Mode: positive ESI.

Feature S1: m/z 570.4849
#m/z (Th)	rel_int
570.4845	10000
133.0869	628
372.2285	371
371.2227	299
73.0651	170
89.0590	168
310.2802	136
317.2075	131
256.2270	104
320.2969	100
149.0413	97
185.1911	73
Tentatively the lipid Cer 35:3;O2 (C35H65NO3, [M+Na]+). Another ion of the same compound would help confirm this. Estimated probability 0.69. Observed at 642 s.
Annotated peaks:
- m/z 570.4845 C35H65NNaO3+ (precursor)
- m/z 317.2075 C18H30NaO3+
- m/z 256.2270 C15H30NO2+
- m/z 73.0651 C4H9O+

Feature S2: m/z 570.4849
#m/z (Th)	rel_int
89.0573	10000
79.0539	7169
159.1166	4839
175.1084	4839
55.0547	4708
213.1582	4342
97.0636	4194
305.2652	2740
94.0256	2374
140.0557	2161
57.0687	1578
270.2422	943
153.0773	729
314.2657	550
Low-mass fragments fit 159.1166 C12H15+, 79.0539 C6H7+, 55.0547 C4H7+. No formula scored well. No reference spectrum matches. Observed at 642 s.

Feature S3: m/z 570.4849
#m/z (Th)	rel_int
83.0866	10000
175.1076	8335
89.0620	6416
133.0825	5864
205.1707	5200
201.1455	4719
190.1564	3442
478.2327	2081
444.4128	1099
Ion formula probably C35H65NNaO3+. Another ion of the same compound would help confirm this. Much of the strong signal is not assigned to this ion. Observed at 642 s.

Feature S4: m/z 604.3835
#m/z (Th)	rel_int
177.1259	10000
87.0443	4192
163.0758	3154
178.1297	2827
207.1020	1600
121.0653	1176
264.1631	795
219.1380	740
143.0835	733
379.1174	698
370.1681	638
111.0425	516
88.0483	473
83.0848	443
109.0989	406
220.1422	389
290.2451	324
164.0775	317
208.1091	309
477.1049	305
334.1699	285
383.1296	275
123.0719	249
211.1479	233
Ion formula C34H54NO8+; adduct and structure open. This scan alone may not settle the call. Observed at 642 s.

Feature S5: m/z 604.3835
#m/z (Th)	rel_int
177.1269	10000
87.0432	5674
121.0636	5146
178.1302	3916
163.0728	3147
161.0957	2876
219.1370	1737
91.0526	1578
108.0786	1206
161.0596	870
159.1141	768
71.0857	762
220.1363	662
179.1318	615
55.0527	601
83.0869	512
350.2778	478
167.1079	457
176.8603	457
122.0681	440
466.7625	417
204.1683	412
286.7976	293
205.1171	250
Tentatively Cc1cc(CCC(=O)OCCOCCOCCOC(=O)CCc2cc(C)c(O)c(C(C)(C)C)c2)cc(C(C)(C)C)c1O (C34H50O8, [M+NH4]+). This scan alone may not settle the call. Estimated probability 0.63. Observed at 642 s.
Possible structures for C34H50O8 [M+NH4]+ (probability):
- Cc1cc(CCC(=O)OCCOCCOCCOC(=O)CCc2cc(C)c(O)c(C(C)(C)C)c2)cc(C(C)(C)C)c1O (0.63)
- Cc1cc(O)c(C(C)(C)C)cc1CCC(=O)OCCOCCOCCOC(=O)CCc1cc(C(C)(C)C)c(O)cc1C (0.03)
- CCCCc1cc(CCC(=O)OCCOCCOCCOC(=O)CCc2cc(C)c(O)c(CCCC)c2)cc(C)c1O (0.03)
- other (0.31)
Annotated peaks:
- m/z 219.1370 C14H19O2+
- m/z 177.1269 C12H17O+
- m/z 161.0957 C11H13O+
- m/z 161.0596 C10H9O2+
- m/z 87.0432 C4H7O2+
- m/z 71.0857 C5H11+

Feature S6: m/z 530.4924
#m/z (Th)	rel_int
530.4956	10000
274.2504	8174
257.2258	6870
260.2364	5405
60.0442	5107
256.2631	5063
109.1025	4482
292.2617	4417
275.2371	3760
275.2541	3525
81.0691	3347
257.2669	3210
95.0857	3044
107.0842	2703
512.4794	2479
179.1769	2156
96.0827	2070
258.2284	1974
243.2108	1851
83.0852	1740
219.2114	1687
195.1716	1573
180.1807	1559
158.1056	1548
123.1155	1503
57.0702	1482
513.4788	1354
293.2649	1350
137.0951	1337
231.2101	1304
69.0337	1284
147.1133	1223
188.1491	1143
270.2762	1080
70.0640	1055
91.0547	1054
Ion formula probably C35H64NO2+. This scan alone may not settle the call. Estimated probability 0.85. Observed at 643 s.
Annotated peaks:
- m/z 530.4956 C35H64NO2+ (precursor)
- m/z 512.4794 C35H62NO+ (H2O lost)
- m/z 292.2617 C19H34NO+
- m/z 275.2371 C19H31O+
- m/z 260.2364 C18H30N+
- m/z 257.2258 C19H29+
- m/z 256.2631 C16H34NO+
- m/z 243.2108 C18H27+
- m/z 231.2101 C17H27+
- m/z 219.2114 C16H27+
- m/z 137.0951 C9H13O+
- m/z 95.0857 C7H11+
- m/z 91.0547 C7H7+
- m/z 83.0852 C6H11+
- m/z 81.0691 C6H9+
- m/z 69.0337 C4H5O+
- m/z 60.0442 C2H6NO+
- m/z 57.0702 C4H9+

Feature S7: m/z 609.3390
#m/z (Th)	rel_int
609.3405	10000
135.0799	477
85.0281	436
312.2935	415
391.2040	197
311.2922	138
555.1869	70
Ion formula probably C34H50NaO8+. Another ion of the same compound would help confirm this. Estimated probability 0.68. Observed at 643 s.
Annotated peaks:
- m/z 609.3405 C34H50NaO8+ (precursor)
- m/z 135.0799 C9H11O+
- m/z 85.0281 C4H5O2+

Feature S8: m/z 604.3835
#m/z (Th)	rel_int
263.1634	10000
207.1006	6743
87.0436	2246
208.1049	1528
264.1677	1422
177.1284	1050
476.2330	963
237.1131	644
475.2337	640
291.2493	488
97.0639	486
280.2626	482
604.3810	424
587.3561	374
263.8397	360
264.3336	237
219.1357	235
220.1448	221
Likely Cc1cc(CCC(=O)OCCOCCOCCOC(=O)CCc2cc(C)c(O)c(C(C)(C)C)c2)cc(C(C)(C)C)c1O (C34H50O8, [M+NH4]+). Likely class: Benzene and substituted derivatives. Estimated probability 0.73. Observed at 644 s.
Possible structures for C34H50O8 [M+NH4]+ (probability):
- Cc1cc(CCC(=O)OCCOCCOCCOC(=O)CCc2cc(C)c(O)c(C(C)(C)C)c2)cc(C(C)(C)C)c1O (0.73)
- Cc1cc(O)c(C(C)(C)C)cc1CCC(=O)OCCOCCOCCOC(=O)CCc1cc(C(C)(C)C)c(O)cc1C (0.05)
- other (0.22)
Annotated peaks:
- m/z 604.3810 C34H54NO8+ (precursor)
- m/z 475.2337 C26H35O8+
- m/z 280.2626 C18H34NO+
- m/z 263.1634 C16H23O3+
- m/z 237.1131 C13H17O4+
- m/z 207.1006 C12H15O3+
- m/z 97.0639 C6H9O+
- m/z 87.0436 C4H7O2+

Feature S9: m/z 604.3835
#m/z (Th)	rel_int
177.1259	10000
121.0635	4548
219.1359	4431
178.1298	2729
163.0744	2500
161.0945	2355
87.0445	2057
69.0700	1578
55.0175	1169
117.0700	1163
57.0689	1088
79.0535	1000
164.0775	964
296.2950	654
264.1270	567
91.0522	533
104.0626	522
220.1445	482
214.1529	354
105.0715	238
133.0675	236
Ion formula C34H54NO8+; adduct and structure open. This scan alone may not settle the call. Observed at 644 s.

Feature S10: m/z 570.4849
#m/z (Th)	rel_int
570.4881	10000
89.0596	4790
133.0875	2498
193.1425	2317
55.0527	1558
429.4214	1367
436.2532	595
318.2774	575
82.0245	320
Tentatively the lipid Cer 35:3;O2 (C35H65NO3, [M+Na]+). Another ion of the same compound would help confirm this. Estimated probability 0.69. Observed at 645 s.

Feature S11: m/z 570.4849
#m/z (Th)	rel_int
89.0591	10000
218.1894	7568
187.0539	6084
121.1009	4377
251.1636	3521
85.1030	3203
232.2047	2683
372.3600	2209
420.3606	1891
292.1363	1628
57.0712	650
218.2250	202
Tentatively the lipid Cer 35:3;O2 (C35H65NO3, [M+Na]+). Another ion of the same compound would help confirm this. Estimated probability 0.69. Observed at 645 s.
Annotated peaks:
- m/z 420.3606 C27H48O3+•
- m/z 372.3600 C24H47NNa+
- m/z 251.1636 C15H23O3+
- m/z 218.1894 C15H24N+
- m/z 121.1009 C9H13+

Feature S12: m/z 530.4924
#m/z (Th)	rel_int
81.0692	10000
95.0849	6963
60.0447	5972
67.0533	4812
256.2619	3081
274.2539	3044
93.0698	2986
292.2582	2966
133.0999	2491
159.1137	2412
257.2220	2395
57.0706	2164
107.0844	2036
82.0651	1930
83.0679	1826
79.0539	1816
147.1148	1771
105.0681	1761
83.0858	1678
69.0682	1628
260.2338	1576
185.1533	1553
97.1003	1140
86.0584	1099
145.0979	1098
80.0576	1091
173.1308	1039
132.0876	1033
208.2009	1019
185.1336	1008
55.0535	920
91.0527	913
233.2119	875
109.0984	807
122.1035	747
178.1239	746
Ion formula probably C35H64NO2+. This scan alone may not settle the call. Estimated probability 0.87. Observed at 645 s.
Annotated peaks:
- m/z 274.2539 C19H32N+
- m/z 256.2619 C16H34NO+
- m/z 185.1533 C11H21O2+
- m/z 97.1003 C7H13+
- m/z 95.0849 C7H11+
- m/z 93.0698 C7H9+
- m/z 83.0858 C6H11+
- m/z 82.0651 C5H8N+
- m/z 81.0692 C6H9+
- m/z 79.0539 C6H7+
- m/z 67.0533 C5H7+
- m/z 60.0447 C2H6NO+
- m/z 57.0706 C4H9+
- m/z 55.0535 C4H7+

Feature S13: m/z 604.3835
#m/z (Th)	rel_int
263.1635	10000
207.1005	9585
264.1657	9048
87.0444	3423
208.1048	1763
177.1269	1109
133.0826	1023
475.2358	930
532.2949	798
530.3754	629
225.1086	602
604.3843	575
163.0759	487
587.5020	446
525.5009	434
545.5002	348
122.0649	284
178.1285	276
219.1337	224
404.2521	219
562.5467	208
Tentatively Cc1cc(CCC(=O)OCCOCCOCCOC(=O)CCc2cc(C)c(O)c(C(C)(C)C)c2)cc(C(C)(C)C)c1O (C34H50O8, [M+NH4]+). Likely class: Benzene and substituted derivatives. This scan alone may not settle the call. Estimated probability 0.56. Observed at 645 s.
Possible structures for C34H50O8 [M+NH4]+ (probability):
- Cc1cc(CCC(=O)OCCOCCOCCOC(=O)CCc2cc(C)c(O)c(C(C)(C)C)c2)cc(C(C)(C)C)c1O (0.56)
- Cc1c(CCC(=O)OCCOCCOCCOC(=O)CCc2ccc(O)c(C(C)(C)C)c2C)ccc(O)c1C(C)(C)C (0.03)
- other (0.41)
Annotated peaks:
- m/z 604.3843 C34H54NO8+ (precursor)
- m/z 263.1635 C16H23O3+
- m/z 207.1005 C12H15O3+
- m/z 177.1269 C12H17O+
- m/z 163.0759 C10H11O2+
- m/z 87.0444 C4H7O2+

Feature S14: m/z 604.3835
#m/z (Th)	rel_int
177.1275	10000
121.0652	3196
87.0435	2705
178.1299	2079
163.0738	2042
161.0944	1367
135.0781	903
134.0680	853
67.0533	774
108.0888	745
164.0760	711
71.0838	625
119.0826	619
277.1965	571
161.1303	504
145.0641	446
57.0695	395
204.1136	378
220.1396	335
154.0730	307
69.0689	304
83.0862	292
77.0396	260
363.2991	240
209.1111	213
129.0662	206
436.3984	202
Tentatively Cc1cc(CCC(=O)OCCOCCOCCOC(=O)CCc2cc(C)c(O)c(C(C)(C)C)c2)cc(C(C)(C)C)c1O (C34H50O8, [M+NH4]+). Likely class: Benzene and substituted derivatives. This scan alone may not settle the call. Estimated probability 0.65. Observed at 645 s.
Possible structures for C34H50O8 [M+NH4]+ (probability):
- Cc1cc(CCC(=O)OCCOCCOCCOC(=O)CCc2cc(C)c(O)c(C(C)(C)C)c2)cc(C(C)(C)C)c1O (0.65)
- Cc1cc(O)c(C(C)(C)C)cc1CCC(=O)OCCOCCOCCOC(=O)CCc1cc(C(C)(C)C)c(O)cc1C (0.03)
- CCCCc1cc(CCC(=O)OCCOCCOCCOC(=O)CCc2cc(C)c(O)c(CCCC)c2)cc(C)c1O (0.03)
- other (0.29)
Annotated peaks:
- m/z 177.1275 C12H17O+
- m/z 145.0641 C10H9O+
- m/z 121.0652 C8H9O+
- m/z 87.0435 C4H7O2+
- m/z 67.0533 C5H7+

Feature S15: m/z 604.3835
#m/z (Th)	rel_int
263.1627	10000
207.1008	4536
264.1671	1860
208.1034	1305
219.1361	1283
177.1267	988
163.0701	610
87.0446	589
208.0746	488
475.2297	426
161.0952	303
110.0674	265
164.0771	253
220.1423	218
Likely Cc1cc(CCC(=O)OCCOCCOCCOC(=O)CCc2cc(C)c(O)c(C(C)(C)C)c2)cc(C(C)(C)C)c1O (C34H50O8, [M+NH4]+). Estimated probability 0.73. Observed at 646 s.
Possible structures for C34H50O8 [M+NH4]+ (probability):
- Cc1cc(CCC(=O)OCCOCCOCCOC(=O)CCc2cc(C)c(O)c(C(C)(C)C)c2)cc(C(C)(C)C)c1O (0.73)
- Cc1cc(O)c(C(C)(C)C)cc1CCC(=O)OCCOCCOCCOC(=O)CCc1cc(C(C)(C)C)c(O)cc1C (0.05)
- other (0.22)
Annotated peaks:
- m/z 475.2297 C26H35O8+
- m/z 263.1627 C16H23O3+
- m/z 208.0746 C14H10NO+
- m/z 207.1008 C12H15O3+
- m/z 177.1267 C12H17O+
- m/z 87.0446 C4H7O2+

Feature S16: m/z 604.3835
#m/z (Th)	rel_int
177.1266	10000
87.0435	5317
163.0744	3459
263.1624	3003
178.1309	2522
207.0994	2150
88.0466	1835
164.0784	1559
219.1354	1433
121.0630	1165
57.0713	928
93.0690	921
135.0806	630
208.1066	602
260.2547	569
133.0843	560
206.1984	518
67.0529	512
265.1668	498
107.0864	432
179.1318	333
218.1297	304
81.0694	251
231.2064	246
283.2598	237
Tentatively Cc1cc(CCC(=O)OCCOCCOCCOC(=O)CCc2cc(C)c(O)c(C(C)(C)C)c2)cc(C(C)(C)C)c1O (C34H50O8, [M+NH4]+). Likely class: Benzene and substituted derivatives. This scan alone may not settle the call. Estimated probability 0.69. Observed at 646 s.
Possible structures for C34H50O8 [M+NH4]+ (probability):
- Cc1cc(CCC(=O)OCCOCCOCCOC(=O)CCc2cc(C)c(O)c(C(C)(C)C)c2)cc(C(C)(C)C)c1O (0.69)
- Cc1cc(O)c(C(C)(C)C)cc1CCC(=O)OCCOCCOCCOC(=O)CCc1cc(C(C)(C)C)c(O)cc1C (0.04)
- other (0.27)
Annotated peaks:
- m/z 177.1266 C12H17O+
- m/z 163.0744 C10H11O2+
- m/z 135.0806 C9H11O+
- m/z 107.0864 C8H11+
- m/z 93.0690 C7H9+
- m/z 87.0435 C4H7O2+

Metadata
Organism: Tunicata
Instrument: 6545 Q-TOF LC/MS
Study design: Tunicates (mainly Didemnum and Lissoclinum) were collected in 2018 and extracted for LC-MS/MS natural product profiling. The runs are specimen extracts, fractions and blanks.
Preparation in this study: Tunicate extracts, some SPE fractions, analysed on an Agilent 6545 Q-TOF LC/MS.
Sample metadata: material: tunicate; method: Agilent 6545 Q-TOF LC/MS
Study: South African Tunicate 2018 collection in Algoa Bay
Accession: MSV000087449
